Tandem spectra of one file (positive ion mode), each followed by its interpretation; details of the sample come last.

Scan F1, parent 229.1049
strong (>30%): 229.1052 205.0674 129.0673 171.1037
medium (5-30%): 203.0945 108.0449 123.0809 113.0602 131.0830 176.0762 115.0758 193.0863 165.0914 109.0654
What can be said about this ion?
The ion is C9H18NaO5+. Another ion of the same compound would help confirm this. tR 7.9 min.

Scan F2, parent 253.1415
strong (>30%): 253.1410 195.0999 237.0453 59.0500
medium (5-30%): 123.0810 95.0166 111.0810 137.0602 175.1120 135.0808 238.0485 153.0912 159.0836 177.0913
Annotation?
Likely formula C12H22O4 ([M+Na]+, ion C12H22NaO4+). Another ion of the same compound would help confirm this. tR 7.9 min.
Peak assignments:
- 59.0500 C3H7O+
- 111.0810 C7H11O+
- 123.0810 C8H11O+
- 135.0808 C9H11O+
- 137.0602 C8H9O2+
- 153.0912 C9H13O2+
- 175.1120 C12H15O+
- 195.0999 C9H16NaO3+
- 253.1410 C12H22NaO4+ precursor

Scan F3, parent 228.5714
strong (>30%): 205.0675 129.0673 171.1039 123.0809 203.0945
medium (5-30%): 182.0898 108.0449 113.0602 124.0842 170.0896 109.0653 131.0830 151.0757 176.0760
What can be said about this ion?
No confident formula. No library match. tR 7.9 min.

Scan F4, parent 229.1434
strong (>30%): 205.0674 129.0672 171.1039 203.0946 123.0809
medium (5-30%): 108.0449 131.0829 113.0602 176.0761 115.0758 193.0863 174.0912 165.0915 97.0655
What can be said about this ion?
The ion is C12H21O4+. This scan alone may not settle the call. Some main peaks are unassigned, so the spectrum may be mixed. tR 7.9 min.

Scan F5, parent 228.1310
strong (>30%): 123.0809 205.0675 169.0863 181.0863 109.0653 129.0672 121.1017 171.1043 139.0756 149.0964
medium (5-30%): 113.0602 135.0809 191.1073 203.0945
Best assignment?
The ion is C12H19O4+. What was isolated is the M+1 isotope of that ion. tR 7.9 min.

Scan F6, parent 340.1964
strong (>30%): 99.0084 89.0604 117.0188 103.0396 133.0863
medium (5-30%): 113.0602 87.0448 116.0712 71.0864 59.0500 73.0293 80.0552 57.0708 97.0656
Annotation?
Candidate ion formulas, none certain: C14H30NO8+ 0.77. Under C14H30NO8+: fragment formulas: 133.0863 C6H13O3+, 117.0188 C4H5O4+, 113.0602 C6H9O2+, 103.0396 C4H7O3+, 99.0084 C4H3O3+, 97.0656 C6H9O+, 89.0604 C4H9O2+, 87.0448 C4H7O2+, 73.0293 C3H5O2+, 71.0864 C5H11+, 59.0500 C3H7O+, 57.0708 C4H9+. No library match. tR 7.9 min.

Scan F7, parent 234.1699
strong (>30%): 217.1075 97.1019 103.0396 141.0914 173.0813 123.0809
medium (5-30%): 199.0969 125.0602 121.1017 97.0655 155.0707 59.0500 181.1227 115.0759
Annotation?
Tentative composition C11H24NO4+. This spectrum alone may not be enough to confirm it. tR 7.9 min.
Peak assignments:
- 59.0500 C3H7O+
- 97.0655 C6H9O+
- 97.1019 C7H13+
- 103.0396 C4H7O3+
- 115.0759 C6H11O2+
- 121.1017 C9H13+
- 123.0809 C8H11O+
- 125.0602 C7H9O2+
- 141.0914 C8H13O2+
- 181.1227 C11H17O2+

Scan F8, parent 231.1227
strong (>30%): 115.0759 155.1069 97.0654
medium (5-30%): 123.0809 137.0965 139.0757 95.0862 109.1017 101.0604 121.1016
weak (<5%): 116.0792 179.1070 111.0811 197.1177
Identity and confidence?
Likely formula C11H18O5 ([M+H]+, ion C11H19O5+). tR 7.9 min.
Peak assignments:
- 95.0862 C7H11+
- 97.0654 C6H9O+
- 101.0604 C5H9O2+
- 109.1017 C8H13+
- 115.0759 C6H11O2+
- 121.1016 C9H13+
- 123.0809 C8H11O+
- 137.0965 C9H13O+
- 139.0757 C8H11O2+
- 155.1069 C9H15O2+

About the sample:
Source given for the study: environmental samples
Material: fracking fluid
Method: amino acid targeted analysis
Data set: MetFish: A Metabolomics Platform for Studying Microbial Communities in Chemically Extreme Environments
